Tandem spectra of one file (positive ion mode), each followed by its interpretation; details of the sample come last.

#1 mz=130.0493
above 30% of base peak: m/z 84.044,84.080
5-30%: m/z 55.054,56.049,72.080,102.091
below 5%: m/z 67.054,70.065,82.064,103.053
C5H8NO3+; most likely C5H7NO3 as [M+H]+. No structure assigned. It comes off at 565 s.

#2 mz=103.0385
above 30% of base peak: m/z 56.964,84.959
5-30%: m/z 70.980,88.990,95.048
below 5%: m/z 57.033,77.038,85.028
Best ion formula, uncertain: C4H7O3+. This spectrum alone may not be enough to confirm it. Some main peaks are unassigned, so the spectrum may be mixed. It comes off at 566 s.

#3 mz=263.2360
above 30% of base peak: m/z 67.054 [C5H7+],81.069 [C6H9+],84.959,95.085 [C7H11+]
5-30%: m/z 56.964,69.069 [C5H9+],93.069 [C7H9+],109.100 [C8H13+],133.100 [C10H13+],263.237 [C18H31O+ (precursor)]
Composition C18H31O+; not identified further. It comes off at 566 s.

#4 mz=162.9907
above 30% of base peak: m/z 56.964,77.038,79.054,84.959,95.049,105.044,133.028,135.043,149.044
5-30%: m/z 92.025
Reads as calcium adduct ion (CaC3H7O5+). It comes off at 566 s.

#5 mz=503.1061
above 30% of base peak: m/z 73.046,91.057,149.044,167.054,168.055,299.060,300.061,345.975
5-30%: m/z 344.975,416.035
Reads as siloxane background ion. It comes off at 567 s.

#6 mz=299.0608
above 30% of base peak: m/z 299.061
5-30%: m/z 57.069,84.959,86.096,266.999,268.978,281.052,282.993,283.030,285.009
By mass alone: 86.096 C5H12N+, 57.069 C4H9+. It comes off at 567 s.

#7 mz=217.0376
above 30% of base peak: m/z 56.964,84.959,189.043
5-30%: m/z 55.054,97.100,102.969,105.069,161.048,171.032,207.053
Neutral losses: CO to 189.043. By mass alone: 55.054 C4H7+. It comes off at 568 s.

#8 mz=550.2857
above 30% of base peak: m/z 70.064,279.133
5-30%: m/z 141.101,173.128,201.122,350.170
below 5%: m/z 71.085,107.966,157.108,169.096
By mass alone: 173.128 C8H17N2O2+, 141.101 C7H13N2O+, 70.064 C4H8N+. It comes off at 568 s.

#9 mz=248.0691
above 30% of base peak: m/z 84.959,121.031 [C4H9O2S+ (*CCS(=O)(=O)CC)],128.045 [C4H6N3O2+ (*n1c([N+](=O)[O-])cnc1C)],132.011 [C4H6NO2S+],174.021 [C6H8NO3S+ loss of C2H6N2O],184.005 [C7H6NO3S+ loss of CH8N2O],202.016 [C7H8NO4S+ loss of CH6N2],248.069 [C8H14N3O4S+ (precursor)]
5-30%: m/z 82.052,138.000 [C6H4NOS+]
[M+H]+ of C8H13N3O4S, probably tinidazole, CCS(=O)(=O)CCn1c([N+](=O)[O-])cnc1C. It comes off at 569 s.
Chance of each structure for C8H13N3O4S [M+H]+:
- tinidazole, CCS(=O)(=O)CCn1c([N+](=O)[O-])cnc1C: 86%
- none of these: 14%

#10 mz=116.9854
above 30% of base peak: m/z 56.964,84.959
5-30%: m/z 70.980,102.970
Reads as inorganic or metal-containing ion. It comes off at 569 s.

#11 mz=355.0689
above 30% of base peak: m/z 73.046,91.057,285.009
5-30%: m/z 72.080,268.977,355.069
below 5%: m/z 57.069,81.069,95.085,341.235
Reads as siloxane background ion. It comes off at 569 s.

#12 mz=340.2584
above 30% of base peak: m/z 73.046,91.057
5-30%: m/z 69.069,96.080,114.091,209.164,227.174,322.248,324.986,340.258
Best ion formula, uncertain: C18H34N3O3+. This spectrum alone may not be enough to confirm it. Some main peaks are unassigned, so the spectrum may be mixed. It comes off at 570 s.

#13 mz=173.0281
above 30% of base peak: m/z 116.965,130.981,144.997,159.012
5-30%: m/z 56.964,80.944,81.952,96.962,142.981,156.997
Reads as inorganic or metal-containing ion. A better scan would help confirm this. It comes off at 570 s.

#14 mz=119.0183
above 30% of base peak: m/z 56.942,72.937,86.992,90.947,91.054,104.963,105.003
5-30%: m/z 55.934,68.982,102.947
Reads as inorganic or metal-containing ion. It comes off at 571 s.

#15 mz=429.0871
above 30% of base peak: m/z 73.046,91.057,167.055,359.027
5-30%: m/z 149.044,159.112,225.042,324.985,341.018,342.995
Reads as siloxane background ion. It comes off at 571 s.

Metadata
Organism or sample type: Homo sapiens
MS platform: Orbitrap Fusion Lumos
Study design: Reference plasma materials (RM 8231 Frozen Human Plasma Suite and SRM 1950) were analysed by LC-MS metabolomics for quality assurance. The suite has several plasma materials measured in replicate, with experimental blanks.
Method: C18 HSS T3, positive mode
Extract: cold ethanol protein precipitation
Material: plasma (NIST RM 8231 suite)
Group: suite 3 material C
Data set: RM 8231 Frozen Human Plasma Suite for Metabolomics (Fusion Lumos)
